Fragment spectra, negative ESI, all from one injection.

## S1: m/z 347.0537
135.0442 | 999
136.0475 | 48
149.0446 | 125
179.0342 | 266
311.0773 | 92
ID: Likely formula C14H16O8 ([M+Cl]-, ion C14H16ClO8-). Collision energy 27.5.
Peaks: m/z 135.0442 C8H7O2-; m/z 149.0446 C5H9O5- (C9H7ClO3 lost); m/z 179.0342 C9H7O4- (C5H9ClO4 lost); m/z 311.0773 C14H15O8- (HCl lost)

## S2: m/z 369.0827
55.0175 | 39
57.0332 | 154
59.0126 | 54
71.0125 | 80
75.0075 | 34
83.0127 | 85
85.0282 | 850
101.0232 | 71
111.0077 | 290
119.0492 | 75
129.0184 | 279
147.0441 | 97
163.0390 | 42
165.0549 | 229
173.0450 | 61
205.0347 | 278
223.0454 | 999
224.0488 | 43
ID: No confident formula. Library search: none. Collision energy 27.5.

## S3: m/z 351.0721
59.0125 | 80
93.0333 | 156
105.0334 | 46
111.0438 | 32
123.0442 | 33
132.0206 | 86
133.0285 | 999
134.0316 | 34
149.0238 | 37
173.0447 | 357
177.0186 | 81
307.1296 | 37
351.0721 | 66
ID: No confident formula. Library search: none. Collision energy 27.5.

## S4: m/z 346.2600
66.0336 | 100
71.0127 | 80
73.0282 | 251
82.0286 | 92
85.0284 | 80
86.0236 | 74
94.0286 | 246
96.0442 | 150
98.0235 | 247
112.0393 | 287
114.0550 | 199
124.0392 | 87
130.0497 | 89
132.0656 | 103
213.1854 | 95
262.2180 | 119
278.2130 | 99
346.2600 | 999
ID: Likely formula C18H37NO5 ([M-H]-, ion C18H36NO5-). Collision energy 27.5.

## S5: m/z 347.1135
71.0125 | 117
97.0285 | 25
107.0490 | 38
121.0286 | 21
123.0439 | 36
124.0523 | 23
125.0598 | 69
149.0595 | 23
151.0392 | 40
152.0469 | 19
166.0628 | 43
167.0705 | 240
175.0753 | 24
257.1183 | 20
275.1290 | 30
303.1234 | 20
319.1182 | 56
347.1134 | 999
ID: Tentative composition C18H19O7-. Collision energy 27.5.
Peaks: m/z 97.0285 C5H5O2-; m/z 121.0286 C7H5O2-; m/z 125.0598 C7H9O2-; m/z 151.0392 C8H7O3- (C10H12O4 lost); m/z 166.0628 C9H10O3-•; m/z 167.0705 C9H11O3- (C9H8O4 lost); m/z 257.1183 C16H17O3- (C2H2O4 lost); m/z 275.1290 C16H19O4- (C2O3 lost); m/z 303.1234 C17H19O5- (CO2 lost); m/z 319.1182 C17H19O6- (CO lost); m/z 347.1134 C18H19O7- precursor

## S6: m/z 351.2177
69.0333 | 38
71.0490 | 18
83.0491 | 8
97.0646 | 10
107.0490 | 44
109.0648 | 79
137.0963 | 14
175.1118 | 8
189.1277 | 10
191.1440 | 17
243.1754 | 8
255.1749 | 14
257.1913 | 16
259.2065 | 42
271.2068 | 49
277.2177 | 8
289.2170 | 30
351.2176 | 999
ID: Likely formula C20H32O5 ([M-H]-, ion C20H31O5-). Collision energy 27.5.
Peaks: m/z 137.0963 C9H13O-; m/z 175.1118 C12H15O- (C8H16O4 lost); m/z 189.1277 C13H17O- (C7H14O4 lost); m/z 191.1440 C13H19O- (C7H12O4 lost); m/z 243.1754 C17H23O- (C3H8O4 lost); m/z 255.1749 C18H23O- (C2H8O4 lost); m/z 257.1913 C18H25O- (C2H6O4 lost); m/z 259.2065 C18H27O- (C2H4O4 lost); m/z 271.2068 C19H27O- (CH4O4 lost); m/z 277.2177 C18H29O2- (C2H2O3 lost); m/z 289.2170 C19H29O2- (CH2O3 lost); m/z 351.2176 C20H31O5- precursor

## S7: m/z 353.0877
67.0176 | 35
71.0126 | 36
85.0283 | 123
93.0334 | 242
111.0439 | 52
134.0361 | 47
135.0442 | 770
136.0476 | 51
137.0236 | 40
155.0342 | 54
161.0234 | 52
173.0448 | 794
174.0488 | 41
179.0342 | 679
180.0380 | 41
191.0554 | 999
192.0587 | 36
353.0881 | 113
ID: Tentative composition C16H17O9-. This spectrum alone may not be enough to confirm it. Collision energy 27.5.
Peaks: m/z 135.0442 C8H7O2-; m/z 137.0236 C7H5O3-; m/z 155.0342 C7H7O4- (C9H10O5 lost); m/z 161.0234 C9H5O3- (C7H12O6 lost); m/z 173.0448 C7H9O5- (C9H8O4 lost); m/z 179.0342 C9H7O4- (C7H10O5 lost); m/z 191.0554 C7H11O6- (C9H6O3 lost); m/z 353.0881 C16H17O9- precursor

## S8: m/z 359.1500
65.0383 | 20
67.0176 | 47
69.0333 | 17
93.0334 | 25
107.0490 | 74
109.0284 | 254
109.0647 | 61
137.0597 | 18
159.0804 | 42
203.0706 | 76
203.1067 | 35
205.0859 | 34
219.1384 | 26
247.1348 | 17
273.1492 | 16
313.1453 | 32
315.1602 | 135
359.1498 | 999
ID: Ion formula C20H23O6-; adduct and structure open. Collision energy 27.5.

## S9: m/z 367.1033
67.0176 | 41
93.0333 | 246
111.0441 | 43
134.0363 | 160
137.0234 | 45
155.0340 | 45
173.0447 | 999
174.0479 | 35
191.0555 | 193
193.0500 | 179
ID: Tentative composition C17H19O9-. This spectrum alone may not be enough to confirm it. Collision energy 27.5.
Peaks: m/z 111.0441 C6H7O2-; m/z 134.0363 C8H6O2-•; m/z 137.0234 C7H5O3-; m/z 155.0340 C7H7O4-; m/z 173.0447 C7H9O5- (C10H10O4 lost); m/z 191.0555 C7H11O6- (C10H8O3 lost); m/z 193.0500 C10H9O4- (C7H10O5 lost)
Structure candidates for C17H20O9 [M-H]-, most likely first: 3-O-Feruloylquinic acid, COc1cc(C=CC(=O)OC2CC(O)(C(=O)O)CC(O)C2O)ccc1O: 0.20; 4-Feruloylquinic acid, COc1cc(C=CC(=O)OC2C(O)CC(O)(C(=O)O)CC2O)ccc1O: 0.13; COc1ccc(C=CC(=O)OC2C(O)CC(O)(C(=O)O)CC2O)cc1O: 0.07; COc1ccc(C=CC(=O)OC2CC(O)(C(=O)O)CC(O)C2O)cc1O: 0.05; Methyl chlorogenate, COC(=O)C1(O)CC(O)C(O)C(OC(=O)C=Cc2ccc(O)c(O)c2)C1: 0.04; not listed: 0.51

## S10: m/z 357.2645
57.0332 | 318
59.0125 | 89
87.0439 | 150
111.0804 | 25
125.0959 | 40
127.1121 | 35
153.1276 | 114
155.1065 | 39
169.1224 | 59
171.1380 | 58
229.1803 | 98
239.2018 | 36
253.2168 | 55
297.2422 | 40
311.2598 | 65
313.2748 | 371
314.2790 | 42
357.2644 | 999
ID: Neutral losses: CO2 to 313.2748, CH2O2 to 311.2598. No confident formula. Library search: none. Collision energy 27.5.

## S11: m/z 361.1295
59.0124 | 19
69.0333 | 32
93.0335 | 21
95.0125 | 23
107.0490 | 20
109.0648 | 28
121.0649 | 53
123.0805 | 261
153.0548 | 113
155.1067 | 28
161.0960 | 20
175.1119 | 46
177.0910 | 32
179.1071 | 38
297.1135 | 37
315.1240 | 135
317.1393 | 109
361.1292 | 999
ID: Neutral losses: CO2 to 317.1393, CH2O2 to 315.1240, CH2O2 + H2O to 297.1135. Formula candidates: C20H17N4O3- (97% of fragment height). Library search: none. Collision energy 27.5.

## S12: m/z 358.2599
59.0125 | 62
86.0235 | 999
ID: Tentative composition C19H36NO5-. Collision energy 27.5.

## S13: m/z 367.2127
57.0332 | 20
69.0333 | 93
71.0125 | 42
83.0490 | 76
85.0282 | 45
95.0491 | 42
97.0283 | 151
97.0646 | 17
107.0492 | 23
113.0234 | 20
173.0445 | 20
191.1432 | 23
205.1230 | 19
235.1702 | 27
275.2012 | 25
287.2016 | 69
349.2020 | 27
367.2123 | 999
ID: Tentative composition C20H31O6-. Collision energy 27.5.

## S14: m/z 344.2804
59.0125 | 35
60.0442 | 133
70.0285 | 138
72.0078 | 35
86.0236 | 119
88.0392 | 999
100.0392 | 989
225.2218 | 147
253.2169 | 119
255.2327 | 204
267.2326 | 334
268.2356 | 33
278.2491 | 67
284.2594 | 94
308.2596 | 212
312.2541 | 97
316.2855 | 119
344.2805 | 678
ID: Neutral losses: CO to 316.2855, 2 H2O to 308.2596, C3H9NO2 to 253.2169. No confident formula. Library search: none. Collision energy 27.5.

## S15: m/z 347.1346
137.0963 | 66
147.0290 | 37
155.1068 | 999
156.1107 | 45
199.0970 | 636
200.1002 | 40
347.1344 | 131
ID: Formula candidates: C16H19N4O5- (86% of fragment height). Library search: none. Collision energy 27.5.

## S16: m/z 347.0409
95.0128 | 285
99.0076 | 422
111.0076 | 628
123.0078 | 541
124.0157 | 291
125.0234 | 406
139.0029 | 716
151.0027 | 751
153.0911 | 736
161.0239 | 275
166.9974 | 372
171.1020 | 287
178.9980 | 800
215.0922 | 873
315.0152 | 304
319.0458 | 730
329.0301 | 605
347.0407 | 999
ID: Ion formula C16H11O9-; adduct and structure open. Collision energy 27.5.
Peaks: m/z 95.0128 C5H3O2-; m/z 124.0157 C6H4O3-•; m/z 125.0234 C6H5O3-; m/z 161.0239 C9H5O3- (C7H6O6 lost); m/z 319.0458 C15H11O8- (CO lost); m/z 329.0301 C16H9O8- (H2O lost); m/z 347.0407 C16H11O9- precursor

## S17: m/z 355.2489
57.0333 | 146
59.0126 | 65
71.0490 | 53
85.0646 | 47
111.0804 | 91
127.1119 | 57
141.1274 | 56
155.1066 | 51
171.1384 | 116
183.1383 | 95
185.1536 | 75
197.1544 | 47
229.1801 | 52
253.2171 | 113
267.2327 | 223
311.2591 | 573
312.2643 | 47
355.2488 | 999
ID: Neutral losses: CO2 to 311.2591. Formula candidates: C20H35O5- (46% of fragment height). Under C20H35O5-: main product ions: 311.2591 C19H35O3-, 267.2327 C17H31O2-, 253.2171 C16H29O2-, 229.1801 C13H25O3-, 197.1544 C12H21O2-, 183.1383 C11H19O2-, 171.1384 C10H19O2-, 141.1274 C9H17O-, 127.1119 C8H15O-. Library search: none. Collision energy 27.5.

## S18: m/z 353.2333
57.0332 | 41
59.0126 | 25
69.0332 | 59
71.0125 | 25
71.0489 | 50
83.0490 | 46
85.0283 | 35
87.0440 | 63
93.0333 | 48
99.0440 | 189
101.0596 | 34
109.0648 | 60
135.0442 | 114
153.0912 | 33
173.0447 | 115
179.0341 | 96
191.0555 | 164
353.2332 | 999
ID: Ion formula C20H33O5-; adduct and structure open. Collision energy 27.5.

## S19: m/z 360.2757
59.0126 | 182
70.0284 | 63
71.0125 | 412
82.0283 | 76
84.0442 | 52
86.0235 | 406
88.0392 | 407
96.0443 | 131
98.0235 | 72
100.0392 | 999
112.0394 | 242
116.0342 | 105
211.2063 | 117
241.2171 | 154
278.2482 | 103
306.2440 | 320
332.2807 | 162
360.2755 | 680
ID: Neutral losses: CO to 332.2807, 3 H2O to 306.2440. No confident formula. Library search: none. Collision energy 27.5.

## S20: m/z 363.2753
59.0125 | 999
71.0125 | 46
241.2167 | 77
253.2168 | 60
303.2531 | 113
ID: Tentative composition C19H39O6-. Collision energy 27.5.

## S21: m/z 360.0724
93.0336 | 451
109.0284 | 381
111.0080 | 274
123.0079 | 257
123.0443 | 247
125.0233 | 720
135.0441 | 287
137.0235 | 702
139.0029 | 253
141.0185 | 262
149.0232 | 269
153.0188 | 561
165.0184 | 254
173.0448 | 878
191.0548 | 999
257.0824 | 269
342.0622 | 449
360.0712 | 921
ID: Neutral losses: H2O to 342.0622. Formula candidates: C10H20ClN3O7P- (100% of fragment height). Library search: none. Collision energy 27.5.

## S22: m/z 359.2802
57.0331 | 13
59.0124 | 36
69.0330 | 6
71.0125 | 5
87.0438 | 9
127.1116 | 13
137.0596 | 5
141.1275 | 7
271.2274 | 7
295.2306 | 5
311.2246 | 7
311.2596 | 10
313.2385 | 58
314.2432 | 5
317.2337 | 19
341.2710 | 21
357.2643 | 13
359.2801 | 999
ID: Neutral losses: H2O to 341.2710, C3H6 to 317.2337, C2H6O to 313.2385. No confident formula. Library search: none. Collision energy 27.5.

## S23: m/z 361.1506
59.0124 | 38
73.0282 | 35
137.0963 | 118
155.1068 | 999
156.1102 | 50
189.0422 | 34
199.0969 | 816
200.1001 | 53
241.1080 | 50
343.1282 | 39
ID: Formula candidates: C17H21N4O5- (87% of fragment height). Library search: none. Collision energy 27.5.

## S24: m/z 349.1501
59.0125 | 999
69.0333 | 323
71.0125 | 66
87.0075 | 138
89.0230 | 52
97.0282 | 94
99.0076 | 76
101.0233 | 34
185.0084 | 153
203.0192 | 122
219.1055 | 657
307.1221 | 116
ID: Likely formula C15H26O9 ([M-H]-, ion C15H25O9-). Collision energy 27.5.

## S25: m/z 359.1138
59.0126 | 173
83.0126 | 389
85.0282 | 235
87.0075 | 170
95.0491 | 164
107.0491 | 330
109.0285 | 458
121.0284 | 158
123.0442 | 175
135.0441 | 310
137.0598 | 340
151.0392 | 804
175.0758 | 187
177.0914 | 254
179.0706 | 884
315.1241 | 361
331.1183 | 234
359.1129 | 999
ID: Tentative composition C19H19O7-. Collision energy 27.5.
Peaks: m/z 109.0285 C6H5O2-; m/z 123.0442 C7H7O2-; m/z 135.0441 C8H7O2-; m/z 137.0598 C8H9O2-; m/z 151.0392 C8H7O3-; m/z 175.0758 C11H11O2- (C8H8O5 lost); m/z 177.0914 C11H13O2- (C8H6O5 lost); m/z 179.0706 C10H11O3- (C9H8O4 lost); m/z 315.1241 C18H19O5- (CO2 lost); m/z 331.1183 C18H19O6- (CO lost); m/z 359.1129 C19H19O7- precursor

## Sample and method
Source given for the study: Dioscorea bulbifera
Acquired on: Q Exactive
Data set: Reference metabolome of Dioscorea bulbifera, several tissues, redundant spectra removed
